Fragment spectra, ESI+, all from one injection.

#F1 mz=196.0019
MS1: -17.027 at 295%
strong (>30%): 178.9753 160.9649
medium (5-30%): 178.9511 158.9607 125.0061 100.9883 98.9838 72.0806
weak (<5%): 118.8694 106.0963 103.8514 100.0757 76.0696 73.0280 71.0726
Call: Reads as inorganic or metal-containing ion. Confidence 0.80. Retention time: 14.6 min. Energy setting: 40.

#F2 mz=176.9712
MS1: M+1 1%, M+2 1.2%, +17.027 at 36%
strong (>30%): 176.9711 [precursor] 158.9606 [CH5O5P2+ (H2O lost)]
medium (5-30%): 98.9841
Call: Tentatively Medronic acid, O=P(O)(O)CP(=O)(O)O (CH6O6P2, [M+H]+). Confidence 0.51. Retention time: 14.7 min. Energy setting: 40.
Structure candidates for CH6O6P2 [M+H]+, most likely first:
- Medronic acid, O=P(O)(O)CP(=O)(O)O (0.51)
- not listed (0.49)

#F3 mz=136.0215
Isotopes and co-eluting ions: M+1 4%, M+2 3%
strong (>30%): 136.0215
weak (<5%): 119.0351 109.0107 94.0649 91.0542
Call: Tentative composition C7H6NS+. Retention time: 14.7 min. Energy setting: 40.

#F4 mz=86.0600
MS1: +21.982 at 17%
strong (>30%): 86.0600 [precursor]
medium (5-30%): 69.0336 [C4H5O+ (NH3 lost)]
weak (<5%): 56.0495 [C3H6N+ (CH2O lost)]
Call: C4H8NO+; most likely C4H7NO as [M+H]+. No structure assigned. Confidence 0.87. Retention time: 14.7 min. Energy setting: 40.
Structure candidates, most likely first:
- 2-Pyrrolidinone, OC1=NCCC1 as [M+H]+ (0.15)
- gamma-Aminobutyric acid, NCCCC(=O)O as [M+H-H2O]+ (0.07)
- not listed (0.78)

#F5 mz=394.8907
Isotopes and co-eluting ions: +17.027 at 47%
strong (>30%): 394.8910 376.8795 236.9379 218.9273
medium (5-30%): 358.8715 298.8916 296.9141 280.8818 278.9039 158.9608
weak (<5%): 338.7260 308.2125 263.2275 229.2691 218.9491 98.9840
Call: Reads as inorganic or metal-containing ion. Confidence 0.80. Retention time: 14.7 min. Energy setting: 40.

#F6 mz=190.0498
strong (>30%): 149.0233 [C8H5O3+ (C2H3N lost)] 116.0705
medium (5-30%): 121.0283 [C7H5O2+ (C3H3NO lost)] 98.0600
weak (<5%): 121.0395 70.0650 65.0387
Call: Tentative composition C10H8NO3+. Confidence 0.86. The spectrum may be mixed. Retention time: 14.7 min. Energy setting: 40.

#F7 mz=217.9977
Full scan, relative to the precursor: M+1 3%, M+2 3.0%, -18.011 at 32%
strong (>30%): 176.9711 [CH7O6P2+ (C2H3N lost)] 158.9606 [CH5O5P2+ (C2H5NO lost)]
medium (5-30%): 98.9840
Call: Tentative composition C3H10NO6P2+. Confidence 0.68. Retention time: 14.7 min. Energy setting: 40.

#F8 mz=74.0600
strong (>30%): 74.0600 [precursor]
weak (<5%): 69.9041 57.0335 [C3H5O+ (NH3 lost)] 56.0497 [C3H6N+ (H2O lost)] 53.3597
Call: C3H8NO+; most likely C3H7NO as [M+H]+. No structure assigned. This scan alone may not settle the call. Confidence 0.85. Retention time: 14.7 min. Energy setting: 40.
Structure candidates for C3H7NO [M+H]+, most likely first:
- Aminoacetone, CC(=O)CN (0.46)
- not listed (0.54)

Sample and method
Instrument: Thermo Q Exactive HF-X Orbitrap
This injection: run type: pooled QC; method: data-dependent MS/MS, positive mode; chromatography: HILIC; SeQuant ZIC- pHILIC (150 x 2.1mm,5um); material: Brain
Project: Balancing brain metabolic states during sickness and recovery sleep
